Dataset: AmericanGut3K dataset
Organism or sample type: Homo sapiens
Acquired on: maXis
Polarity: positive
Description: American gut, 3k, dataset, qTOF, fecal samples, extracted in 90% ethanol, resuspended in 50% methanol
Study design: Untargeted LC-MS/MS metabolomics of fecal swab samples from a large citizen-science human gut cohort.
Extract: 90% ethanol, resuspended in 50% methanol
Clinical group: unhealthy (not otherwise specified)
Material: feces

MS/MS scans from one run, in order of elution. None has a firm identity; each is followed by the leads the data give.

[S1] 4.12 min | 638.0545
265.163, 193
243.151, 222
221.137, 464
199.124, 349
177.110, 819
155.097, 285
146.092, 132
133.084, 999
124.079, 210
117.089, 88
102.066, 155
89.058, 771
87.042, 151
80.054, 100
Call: Low-mass fragments fit 89.058 C4H9O2+, 87.042 C4H7O2+.

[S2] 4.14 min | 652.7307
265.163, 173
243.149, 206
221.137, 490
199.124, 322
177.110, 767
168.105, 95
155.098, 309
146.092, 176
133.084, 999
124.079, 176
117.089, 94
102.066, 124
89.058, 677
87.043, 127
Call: Low-mass fragments fit 89.058 C4H9O2+, 87.043 C4H7O2+.

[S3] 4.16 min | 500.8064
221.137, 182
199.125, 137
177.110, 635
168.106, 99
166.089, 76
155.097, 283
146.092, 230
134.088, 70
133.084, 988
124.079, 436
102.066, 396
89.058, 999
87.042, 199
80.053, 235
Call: Low-mass fragments fit 89.058 C4H9O2+, 87.042 C4H7O2+.

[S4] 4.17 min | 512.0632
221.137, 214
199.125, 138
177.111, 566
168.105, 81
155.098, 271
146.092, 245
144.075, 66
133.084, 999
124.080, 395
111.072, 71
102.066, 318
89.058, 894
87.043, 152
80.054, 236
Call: Low-mass fragments fit 89.058 C4H9O2+, 87.043 C4H7O2+.

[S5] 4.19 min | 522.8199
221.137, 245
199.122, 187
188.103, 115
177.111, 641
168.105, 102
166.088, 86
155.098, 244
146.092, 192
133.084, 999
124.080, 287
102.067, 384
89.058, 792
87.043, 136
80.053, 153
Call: Low-mass fragments fit 89.058 C4H9O2+, 87.043 C4H7O2+.

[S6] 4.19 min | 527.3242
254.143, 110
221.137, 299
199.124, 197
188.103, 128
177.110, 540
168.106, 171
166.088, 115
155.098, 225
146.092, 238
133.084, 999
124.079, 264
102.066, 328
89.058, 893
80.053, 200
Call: Low-mass fragments fit 89.058 C4H9O2+.

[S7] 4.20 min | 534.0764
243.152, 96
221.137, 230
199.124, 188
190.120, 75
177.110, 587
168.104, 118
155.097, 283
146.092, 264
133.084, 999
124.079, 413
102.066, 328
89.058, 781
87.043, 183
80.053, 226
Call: Low-mass fragments fit 89.058 C4H9O2+, 87.043 C4H7O2+.

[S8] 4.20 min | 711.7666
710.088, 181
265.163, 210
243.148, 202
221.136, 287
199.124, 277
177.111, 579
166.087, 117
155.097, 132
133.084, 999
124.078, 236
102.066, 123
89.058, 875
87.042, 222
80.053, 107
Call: Low-mass fragments fit 89.058 C4H9O2+, 87.042 C4H7O2+.

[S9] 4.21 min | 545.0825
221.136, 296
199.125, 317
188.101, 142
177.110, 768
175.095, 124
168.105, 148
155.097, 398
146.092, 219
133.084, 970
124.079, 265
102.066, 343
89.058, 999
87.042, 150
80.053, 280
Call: Low-mass fragments fit 89.058 C4H9O2+, 87.042 C4H7O2+.

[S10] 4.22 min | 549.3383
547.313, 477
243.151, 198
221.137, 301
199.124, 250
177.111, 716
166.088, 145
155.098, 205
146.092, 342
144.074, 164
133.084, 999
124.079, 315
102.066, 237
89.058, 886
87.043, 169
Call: Ion C32H45N4O4+, likely [M+H]+ of C32H44N4O4; structure open. This scan alone may not settle the call.
Peaks: 87.043 C4H7O2+ | 102.066 C3H8N3O+ | 144.074 C5H10N3O2+ | 146.092 C5H12N3O2+

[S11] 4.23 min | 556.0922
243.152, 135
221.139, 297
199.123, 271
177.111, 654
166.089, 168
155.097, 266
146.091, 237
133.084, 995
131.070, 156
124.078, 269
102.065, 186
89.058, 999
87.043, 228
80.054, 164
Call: Low-mass fragments fit 89.058 C4H9O2+, 87.043 C4H7O2+.

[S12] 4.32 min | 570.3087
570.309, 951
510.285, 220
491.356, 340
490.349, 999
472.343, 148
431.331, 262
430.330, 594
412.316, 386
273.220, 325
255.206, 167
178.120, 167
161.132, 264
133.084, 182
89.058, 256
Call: Tentative composition C29H48NO8S+.
Peaks: 161.132 C12H17+ | 178.120 C11H16NO+ | 255.206 C19H27+ | 412.316 C27H42NO2+ | 472.343 C29H46NO4+ (loss of H2O4S) | 490.349 C29H48NO5+ (loss of SO3) | 510.285 C27H44NO6S+ (loss of C2H4O2) | 570.309 C29H48NO8S+ (precursor)

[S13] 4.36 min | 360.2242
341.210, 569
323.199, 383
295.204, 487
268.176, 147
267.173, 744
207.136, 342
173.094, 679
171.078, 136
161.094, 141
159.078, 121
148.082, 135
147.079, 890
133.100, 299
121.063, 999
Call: Tentative formulas, best first: C20H30N3O3+ 0.35.

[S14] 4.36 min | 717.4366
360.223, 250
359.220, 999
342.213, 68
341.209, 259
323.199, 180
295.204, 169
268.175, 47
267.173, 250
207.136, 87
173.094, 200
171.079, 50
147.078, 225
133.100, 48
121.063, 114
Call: Tentative composition C44H61O8+.
Peaks: 121.063 C8H9O+ | 133.100 C10H13+ | 147.078 C10H11O+ | 171.079 C12H11O+ | 173.094 C12H13O+ | 207.136 C13H19O2+ | 267.173 C19H23O+ | 295.204 C21H27O+ | 323.199 C22H27O2+ | 341.209 C22H29O3+ | 359.220 C22H31O4+

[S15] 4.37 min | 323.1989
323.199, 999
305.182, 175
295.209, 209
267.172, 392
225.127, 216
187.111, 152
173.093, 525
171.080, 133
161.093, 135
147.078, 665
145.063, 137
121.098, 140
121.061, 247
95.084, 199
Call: Tentative composition C22H27O2+.
Peaks: 95.084 C7H11+ | 145.063 C10H9O+ | 147.078 C10H11O+ | 161.093 C11H13O+ | 171.080 C12H11O+ | 173.093 C12H13O+ | 187.111 C13H15O+ | 225.127 C16H17O+ (loss of C6H10O) | 267.172 C19H23O+ (loss of C3H4O) | 323.199 C22H27O2+ (precursor)

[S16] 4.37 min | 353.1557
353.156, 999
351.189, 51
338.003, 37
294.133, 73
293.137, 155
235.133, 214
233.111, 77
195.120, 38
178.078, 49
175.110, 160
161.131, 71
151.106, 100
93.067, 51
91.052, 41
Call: Tentative composition C16H26NaO7+. This scan alone may not settle the call.
Peaks: 161.131 C12H17+ | 195.120 C8H19O5+ | 233.111 C12H18NaO3+ | 235.133 C14H19O3+ | 353.156 C16H26NaO7+ (precursor)

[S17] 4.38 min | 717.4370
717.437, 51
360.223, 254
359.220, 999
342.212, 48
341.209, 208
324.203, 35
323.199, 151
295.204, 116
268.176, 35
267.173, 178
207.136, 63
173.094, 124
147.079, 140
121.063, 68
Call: Tentative composition C44H61O8+.
Peaks: 121.063 C8H9O+ | 147.079 C10H11O+ | 173.094 C12H13O+ | 207.136 C13H19O2+ | 267.173 C19H23O+ | 295.204 C21H27O+ | 323.199 C22H27O2+ | 341.209 C22H29O3+ | 359.220 C22H31O4+ | 717.437 C44H61O8+ (precursor)

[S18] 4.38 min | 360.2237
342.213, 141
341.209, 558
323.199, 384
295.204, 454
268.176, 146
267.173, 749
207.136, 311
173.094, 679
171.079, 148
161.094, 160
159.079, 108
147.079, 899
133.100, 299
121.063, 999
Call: Tentative formulas, best first: C20H30N3O3+ 0.27.

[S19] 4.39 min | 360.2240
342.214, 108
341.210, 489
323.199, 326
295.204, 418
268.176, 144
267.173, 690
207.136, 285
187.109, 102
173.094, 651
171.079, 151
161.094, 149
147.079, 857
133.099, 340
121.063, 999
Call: Tentative formulas, best first: C20H30N3O3+ 0.35.

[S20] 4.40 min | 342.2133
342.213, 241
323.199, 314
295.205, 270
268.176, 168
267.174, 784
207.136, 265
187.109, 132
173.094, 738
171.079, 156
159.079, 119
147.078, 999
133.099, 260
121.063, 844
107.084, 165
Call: Tentative formulas, best first: C20H28N3O2+ 0.69. If right, neutral C20H27N3O2, [M+H]+. If C20H28N3O2+: fragment formulas: 267.174 C19H23O+, 207.136 C13H19O2+, 187.109 C13H15O+, 173.094 C12H13O+, 171.079 C12H11O+, 159.079 C11H11O+, 147.078 C10H11O+, 133.099 C10H13+, 121.063 C8H9O+, 107.084 C8H11+.

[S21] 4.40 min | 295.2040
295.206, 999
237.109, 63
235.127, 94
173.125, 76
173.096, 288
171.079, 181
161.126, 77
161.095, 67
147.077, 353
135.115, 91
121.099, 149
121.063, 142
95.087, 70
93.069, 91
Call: Tentative composition C21H27O+.
Peaks: 93.069 C7H9+ | 121.063 C8H9O+ | 121.099 C9H13+ | 135.115 C10H15+ | 161.095 C11H13O+ | 171.079 C12H11O+ | 173.096 C12H13O+ | 295.206 C21H27O+ (precursor)

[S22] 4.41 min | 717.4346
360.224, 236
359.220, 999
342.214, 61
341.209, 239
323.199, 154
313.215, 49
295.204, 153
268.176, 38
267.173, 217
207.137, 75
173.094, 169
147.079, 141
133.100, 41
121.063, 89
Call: Tentative composition C44H61O8+.
Peaks: 121.063 C8H9O+ | 133.100 C10H13+ | 147.079 C10H11O+ | 173.094 C12H13O+ | 207.137 C13H19O2+ | 267.173 C19H23O+ | 295.204 C21H27O+ | 313.215 C21H29O2+ | 323.199 C22H27O2+ | 341.209 C22H29O3+ | 359.220 C22H31O4+

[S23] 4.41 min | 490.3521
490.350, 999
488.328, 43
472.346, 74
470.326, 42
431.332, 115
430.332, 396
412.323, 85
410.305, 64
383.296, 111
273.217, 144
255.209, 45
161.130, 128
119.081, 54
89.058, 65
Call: Ion C29H48NO5+, likely [M+H]+ of C29H47NO5; structure open. Class: Steroids and steroid derivatives.
Peaks: 161.130 C12H17+ | 255.209 C19H27+ | 273.217 C19H29O+ | 383.296 C26H39O2+ | 410.305 C27H40NO2+ (loss of C2H8O3) | 430.332 C27H44NO3+ (loss of C2H4O2) | 490.350 C29H48NO5+ (precursor)
Ranked candidates for C29H47NO5 [M+H]+: CC(=O)OC1CC(CO)CNC12OC1CC3C4CCC5CC(O)CCC5(C)C4CCC3(C)C1C2C (in silico): 0.15 | CC(=O)OC1CCC2(C)C(CCC3C2CCC2(C)C3CC3OC4(NCC(CO)CC4O)C(C)C32)C1 (in silico): 0.03 | something else: 0.82

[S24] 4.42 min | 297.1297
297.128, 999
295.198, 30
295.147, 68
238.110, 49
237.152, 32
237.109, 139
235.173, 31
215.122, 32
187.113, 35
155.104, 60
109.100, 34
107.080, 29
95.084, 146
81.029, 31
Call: Ion C13H22NaO6+, likely [M+Na]+ of C13H22O6; structure open. This scan alone may not settle the call.
Peaks: 81.029 C3H6NaO+ | 95.084 C7H11+ | 109.100 C8H13+ | 215.122 C9H20NaO4+ (loss of C4H2O2) | 297.128 C13H22NaO6+ (precursor)
Ranked candidates for C13H22O6 [M+Na]+: 2,2-bis(acetyloxymethyl)pentyl acetate, CCCC(COC(C)=O)(COC(C)=O)COC(C)=O: 0.21 | CCCCC(OC(C)=O)C(COC(C)=O)OC(C)=O (in silico): 0.04 | 4,7-diacetyloxyheptyl acetate, CC(=O)OCCCC(CCCOC(C)=O)OC(C)=O: 0.03 | (3,5-diacetyloxy-2,4-dimethylpentyl) acetate, CC(=O)OCC(C)C(OC(C)=O)C(C)COC(C)=O: 0.03 | something else: 0.69

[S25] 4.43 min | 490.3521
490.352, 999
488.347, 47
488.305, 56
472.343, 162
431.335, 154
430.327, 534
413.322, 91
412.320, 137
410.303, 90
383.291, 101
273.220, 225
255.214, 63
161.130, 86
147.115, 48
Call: Ion C29H48NO5+, likely [M+H]+ of C29H47NO5; structure open. Class: Steroids and steroid derivatives.
Peaks: 147.115 C11H15+ | 161.130 C12H17+ | 273.220 C19H29O+ | 383.291 C26H39O2+ | 410.303 C27H40NO2+ (loss of C2H8O3) | 412.320 C27H42NO2+ (loss of C2H6O3) | 413.322 C24H45O5+ (loss of C5H3N) | 430.327 C27H44NO3+ (loss of C2H4O2) | 472.343 C29H46NO4+ (loss of H2O)
Ranked candidates for C29H47NO5 [M+H]+: CC(=O)OC1CC(CO)CNC12OC1CC3C4CCC5CC(O)CCC5(C)C4CCC3(C)C1C2C (in silico): 0.15 | CC(=O)OC1CCC2(C)C(CCC3C2CCC2(C)C3CC3OC4(NCC(CO)CC4O)C(C)C32)C1 (in silico): 0.03 | something else: 0.82

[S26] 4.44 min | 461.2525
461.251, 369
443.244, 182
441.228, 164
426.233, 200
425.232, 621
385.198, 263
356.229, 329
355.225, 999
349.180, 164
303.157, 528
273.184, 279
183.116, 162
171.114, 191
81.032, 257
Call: Ion C26H37O7+, likely [M+H]+ of C26H36O7; structure open.
Peaks: 81.032 C5H5O+ | 171.114 C13H15+ | 183.116 C14H15+ | 273.184 C18H25O2+ | 303.157 C18H23O4+ | 349.180 C23H25O3+ | 355.225 C23H31O3+ | 385.198 C23H29O5+ (loss of C3H8O2) | 425.232 C26H33O5+ (loss of 2 H2O) | 443.244 C26H35O6+ (loss of H2O) | 461.251 C26H37O7+ (precursor)

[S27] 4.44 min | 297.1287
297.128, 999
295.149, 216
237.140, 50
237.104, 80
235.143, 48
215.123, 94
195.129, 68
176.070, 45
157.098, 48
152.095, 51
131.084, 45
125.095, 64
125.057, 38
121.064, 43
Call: Ion formula C13H22NaO6+; adduct and structure open. This scan alone may not settle the call.

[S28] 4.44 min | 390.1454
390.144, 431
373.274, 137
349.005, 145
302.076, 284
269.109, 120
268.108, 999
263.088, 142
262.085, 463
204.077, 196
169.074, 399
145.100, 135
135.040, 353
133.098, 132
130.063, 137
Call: Likely Tadalafil, CN1CC(=O)N2C(Cc3c([nH]c4ccccc34)C2c2ccc3c(c2)OCO3)C1=O or a close isomer (C22H19N3O4, [M+H]+). Class: Indoles and derivatives.
Peaks: 130.063 C9H8N+ | 133.098 C10H13+ | 135.040 C3H7N2O4+ | 145.100 C11H13+ | 169.074 C11H9N2+ | 204.077 C15H10N+ | 262.085 C17H12NO2+ | 302.076 C19H12NO3+ (loss of C3H8N2O) | 390.144 C22H20N3O4+ (precursor)
Ranked candidates for C22H19N3O4 [M+H]+: Tadalafil, CN1CC(=O)N2C(Cc3c([nH]c4ccccc34)C2c2ccc3c(c2)OCO3)C1=O: 0.27 | CC1NC(=O)C2Cc3c([nH]c4ccccc34)C(c3ccc4c(c3)OCO4)N2C1=O: 0.07 | CN1CC(=O)N2C(Cc3[nH]c4ccccc4c3C2c2ccc3c(c2)OCO3)C1=O: 0.05 | CCN1C(=O)C2Cc3c([nH]c4ccccc34)C(c3ccc4c(c3)OCO4)N2C1=O: 0.05 | NC1CC(=O)N2C(Cc3c([nH]c4ccccc34)C2c2ccc3c(c2)OCO3)C1=O: 0.04 | something else: 0.52

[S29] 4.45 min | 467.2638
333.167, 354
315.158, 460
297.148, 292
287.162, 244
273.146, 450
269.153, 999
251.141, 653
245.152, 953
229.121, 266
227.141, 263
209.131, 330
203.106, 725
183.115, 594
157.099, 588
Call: Ion C25H39O8+, likely [M+H]+ of C25H38O8; structure open.
Peaks: 157.099 C12H13+ | 183.115 C14H15+ | 203.106 C13H15O2+ | 209.131 C16H17+ | 227.141 C16H19O+ | 229.121 C15H17O2+ | 245.152 C16H21O2+ | 251.141 C18H19O+ | 273.146 C17H21O3+ | 287.162 C18H23O3+ | 333.167 C19H25O5+
